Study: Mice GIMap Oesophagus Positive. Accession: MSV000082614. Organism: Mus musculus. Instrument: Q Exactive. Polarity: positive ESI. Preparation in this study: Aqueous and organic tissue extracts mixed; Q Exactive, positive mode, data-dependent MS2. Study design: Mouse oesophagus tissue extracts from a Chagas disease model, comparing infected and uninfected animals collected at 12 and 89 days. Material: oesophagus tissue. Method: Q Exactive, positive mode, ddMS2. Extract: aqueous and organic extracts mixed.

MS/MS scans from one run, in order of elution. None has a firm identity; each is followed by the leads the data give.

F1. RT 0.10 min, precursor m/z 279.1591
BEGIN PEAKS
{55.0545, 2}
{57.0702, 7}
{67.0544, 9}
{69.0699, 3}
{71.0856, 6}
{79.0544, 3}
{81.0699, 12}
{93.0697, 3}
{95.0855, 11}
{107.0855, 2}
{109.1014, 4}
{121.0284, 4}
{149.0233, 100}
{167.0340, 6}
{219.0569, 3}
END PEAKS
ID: Ion C16H23O4+, likely [M+H]+ of C16H22O4; structure open. Class: Benzene and substituted derivatives. Estimated probability 0.97.
Structure candidates for C16H22O4 [M+H]+, most likely first: 0.30 Dibutyl phthalate, CCCCOC(=O)c1ccccc1C(=O)OCCCC; 0.08 Diisobutyl phthalate, CC(C)COC(=O)c1ccccc1C(=O)OCC(C)C; 0.62 something else
Annotated peaks: 57.0702 = C4H9+; 67.0544 = C5H7+; 71.0856 = C5H11+; 81.0699 = C6H9+; 95.0855 = C7H11+; 149.0233 = C8H5O3+; 167.0340 = C8H7O4+

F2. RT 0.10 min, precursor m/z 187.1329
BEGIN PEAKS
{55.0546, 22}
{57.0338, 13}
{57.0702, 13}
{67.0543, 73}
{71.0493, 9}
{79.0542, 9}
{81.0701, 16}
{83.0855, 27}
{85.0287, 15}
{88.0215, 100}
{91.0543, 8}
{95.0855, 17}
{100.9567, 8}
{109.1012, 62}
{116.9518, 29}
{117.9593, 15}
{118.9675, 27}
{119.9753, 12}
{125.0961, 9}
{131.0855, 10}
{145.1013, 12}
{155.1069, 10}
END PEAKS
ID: Ion C10H19O3+, likely [M+H]+ of C10H18O3; structure open. Estimated probability 0.81.
Annotated peaks: 55.0546 = C4H7+; 57.0338 = C3H5O+; 57.0702 = C4H9+; 67.0543 = C5H7+; 71.0493 = C4H7O+; 79.0542 = C6H7+; 81.0701 = C6H9+; 83.0855 = C6H11+; 85.0287 = C4H5O2+; 91.0543 = C7H7+; 95.0855 = C7H11+; 109.1012 = C8H13+; 125.0961 = C8H13O+; 155.1069 = C9H15O2+

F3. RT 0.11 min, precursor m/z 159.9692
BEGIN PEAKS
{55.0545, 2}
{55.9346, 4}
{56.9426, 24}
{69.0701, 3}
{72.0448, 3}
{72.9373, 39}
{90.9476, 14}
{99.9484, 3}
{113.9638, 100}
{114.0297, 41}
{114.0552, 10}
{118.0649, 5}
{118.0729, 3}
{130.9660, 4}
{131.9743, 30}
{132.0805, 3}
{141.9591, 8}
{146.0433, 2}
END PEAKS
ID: Reads as inorganic or metal-containing ion. Estimated probability 0.80.

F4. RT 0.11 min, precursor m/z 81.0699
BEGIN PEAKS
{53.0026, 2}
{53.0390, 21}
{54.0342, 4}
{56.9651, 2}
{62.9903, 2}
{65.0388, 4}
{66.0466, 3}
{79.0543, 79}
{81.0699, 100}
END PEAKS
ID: The ion is C6H9+.

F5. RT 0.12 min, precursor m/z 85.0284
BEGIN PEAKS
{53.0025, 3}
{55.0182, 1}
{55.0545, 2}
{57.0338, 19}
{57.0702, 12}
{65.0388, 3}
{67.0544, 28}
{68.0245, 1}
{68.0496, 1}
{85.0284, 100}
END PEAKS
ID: Ion C4H5O2+, likely [M+H]+ of C4H4O2; structure open.

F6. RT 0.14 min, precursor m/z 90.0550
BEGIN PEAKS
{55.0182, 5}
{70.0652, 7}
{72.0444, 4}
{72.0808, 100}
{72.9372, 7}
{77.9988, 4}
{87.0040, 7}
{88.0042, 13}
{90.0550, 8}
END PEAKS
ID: The ion is C3H8NO2+. Much of the strong signal is not assigned to this ion.

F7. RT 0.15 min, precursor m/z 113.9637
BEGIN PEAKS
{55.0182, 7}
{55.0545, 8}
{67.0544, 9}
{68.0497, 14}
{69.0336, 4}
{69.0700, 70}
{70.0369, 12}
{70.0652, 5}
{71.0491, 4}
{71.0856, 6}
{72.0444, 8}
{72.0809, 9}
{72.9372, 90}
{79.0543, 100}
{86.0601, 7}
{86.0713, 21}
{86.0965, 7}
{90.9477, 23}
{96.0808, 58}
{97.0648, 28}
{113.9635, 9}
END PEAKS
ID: Reads as iron adduct ion (FeC2H4NO+). Estimated probability 0.97.

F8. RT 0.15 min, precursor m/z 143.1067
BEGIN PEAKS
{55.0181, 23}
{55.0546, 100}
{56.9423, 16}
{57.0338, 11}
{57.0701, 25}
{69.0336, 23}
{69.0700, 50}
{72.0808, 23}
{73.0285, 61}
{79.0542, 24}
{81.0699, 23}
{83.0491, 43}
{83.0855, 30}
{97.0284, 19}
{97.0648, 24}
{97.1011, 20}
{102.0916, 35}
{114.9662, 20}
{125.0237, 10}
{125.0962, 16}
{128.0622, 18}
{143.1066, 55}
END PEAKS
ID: Ion C8H15O2+, likely [M+H]+ of C8H14O2; structure open. Class: Lactones. Estimated probability 0.72.
Structure candidates for C8H14O2 [M+H]+, most likely first: 0.20 gamma-Octanolactone, CCCCC1CCC(=O)O1; 0.15 CCCC1CCCC(=O)O1; 0.03 5-butan-2-yloxolan-2-one, CCC(C)C1CCC(=O)O1; 0.62 something else
Annotated peaks: 55.0181 = C3H3O+; 55.0546 = C4H7+; 57.0338 = C3H5O+; 57.0701 = C4H9+; 69.0336 = C4H5O+; 69.0700 = C5H9+; 73.0285 = C3H5O2+; 79.0542 = C6H7+; 81.0699 = C6H9+; 83.0491 = C5H7O+; 83.0855 = C6H11+; 97.0648 = C6H9O+; 97.1011 = C7H13+; 125.0962 = C8H13O+; 143.1066 = precursor
